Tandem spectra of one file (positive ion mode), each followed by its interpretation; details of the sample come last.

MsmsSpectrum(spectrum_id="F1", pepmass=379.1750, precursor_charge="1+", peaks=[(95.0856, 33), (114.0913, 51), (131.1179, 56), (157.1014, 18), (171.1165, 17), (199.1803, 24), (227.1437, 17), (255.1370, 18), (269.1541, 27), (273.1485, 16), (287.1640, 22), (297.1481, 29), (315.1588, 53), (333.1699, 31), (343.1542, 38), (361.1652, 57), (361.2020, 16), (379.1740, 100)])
Fragments with one fitting formula: 171.1165 C13H15+, 131.1179 C6H15N2O+, 114.0913 C6H12NO+, 95.0856 C7H11+. No confident formula. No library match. Retention time: 6.5 min.

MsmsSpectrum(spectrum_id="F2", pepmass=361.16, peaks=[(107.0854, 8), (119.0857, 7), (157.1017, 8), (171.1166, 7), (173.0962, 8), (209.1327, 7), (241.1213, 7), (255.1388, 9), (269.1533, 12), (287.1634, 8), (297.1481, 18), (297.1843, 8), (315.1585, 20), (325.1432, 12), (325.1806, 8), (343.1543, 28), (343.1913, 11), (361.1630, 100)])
Fragments with one fitting formula: 171.1166 C13H15+, 119.0857 C9H11+, 107.0854 C8H11+. No confident formula. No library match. Retention time: 6.5 min.

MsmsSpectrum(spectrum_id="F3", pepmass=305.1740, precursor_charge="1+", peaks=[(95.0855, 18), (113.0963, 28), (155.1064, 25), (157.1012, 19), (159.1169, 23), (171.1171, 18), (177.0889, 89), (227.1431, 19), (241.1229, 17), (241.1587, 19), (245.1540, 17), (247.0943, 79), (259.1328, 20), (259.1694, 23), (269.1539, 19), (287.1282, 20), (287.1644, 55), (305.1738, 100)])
Fragments with one fitting formula: 171.1171 C13H15+, 159.1169 C12H15+, 113.0963 C7H13O+, 95.0855 C7H11+. No confident formula. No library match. Retention time: 6.5 min.

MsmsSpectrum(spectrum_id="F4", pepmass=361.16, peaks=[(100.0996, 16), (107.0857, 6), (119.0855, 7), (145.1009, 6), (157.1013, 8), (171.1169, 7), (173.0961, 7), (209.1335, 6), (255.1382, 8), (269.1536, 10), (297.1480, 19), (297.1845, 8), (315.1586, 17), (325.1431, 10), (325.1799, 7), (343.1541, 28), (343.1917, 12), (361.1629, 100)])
Reads as calcium adduct ion (CaC15H31NO4S+). (p = 0.52). Retention time: 6.6 min.

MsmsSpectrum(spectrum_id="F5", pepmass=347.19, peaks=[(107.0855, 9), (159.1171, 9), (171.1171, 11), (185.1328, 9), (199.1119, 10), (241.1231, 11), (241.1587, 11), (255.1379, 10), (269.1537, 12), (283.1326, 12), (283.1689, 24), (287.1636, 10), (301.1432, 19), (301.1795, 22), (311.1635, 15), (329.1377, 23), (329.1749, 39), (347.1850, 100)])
Fragments with one fitting formula: 171.1171 C13H15+, 159.1171 C12H15+, 107.0855 C8H11+. No confident formula. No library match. Retention time: 6.6 min.

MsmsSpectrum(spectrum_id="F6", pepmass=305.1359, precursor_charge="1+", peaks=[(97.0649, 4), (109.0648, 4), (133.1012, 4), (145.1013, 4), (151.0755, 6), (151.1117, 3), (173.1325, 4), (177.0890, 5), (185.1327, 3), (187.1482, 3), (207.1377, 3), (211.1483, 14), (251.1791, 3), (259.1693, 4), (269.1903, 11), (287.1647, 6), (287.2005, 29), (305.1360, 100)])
Fragments with one fitting formula: 173.1325 C13H17+, 109.0648 C7H9O+, 97.0649 C6H9O+. No confident formula. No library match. Retention time: 6.7 min.

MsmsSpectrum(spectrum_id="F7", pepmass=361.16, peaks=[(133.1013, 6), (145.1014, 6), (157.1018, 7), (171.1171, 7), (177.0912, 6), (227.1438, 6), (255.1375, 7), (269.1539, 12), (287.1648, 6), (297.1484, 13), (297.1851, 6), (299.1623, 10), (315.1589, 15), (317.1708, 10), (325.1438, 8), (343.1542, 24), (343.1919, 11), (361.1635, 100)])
Fragments with one fitting formula: 171.1171 C13H15+. No confident formula. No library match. Retention time: 6.7 min.

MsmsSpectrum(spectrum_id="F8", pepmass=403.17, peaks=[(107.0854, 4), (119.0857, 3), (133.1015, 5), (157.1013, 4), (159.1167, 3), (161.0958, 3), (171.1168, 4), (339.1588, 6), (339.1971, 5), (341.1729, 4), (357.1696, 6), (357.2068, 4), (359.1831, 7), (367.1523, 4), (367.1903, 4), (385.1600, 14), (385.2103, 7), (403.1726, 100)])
Fragments with one fitting formula: 171.1168 C13H15+, 159.1167 C12H15+, 119.0857 C9H11+, 107.0854 C8H11+. No confident formula. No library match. Retention time: 6.7 min.

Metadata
Source given for the study: environmental samples
Instrument: Q Exactive
Latitude and longitude as deposited: 34.85 N, 121.50 W
Material: seawater dissolved organic matter
Method: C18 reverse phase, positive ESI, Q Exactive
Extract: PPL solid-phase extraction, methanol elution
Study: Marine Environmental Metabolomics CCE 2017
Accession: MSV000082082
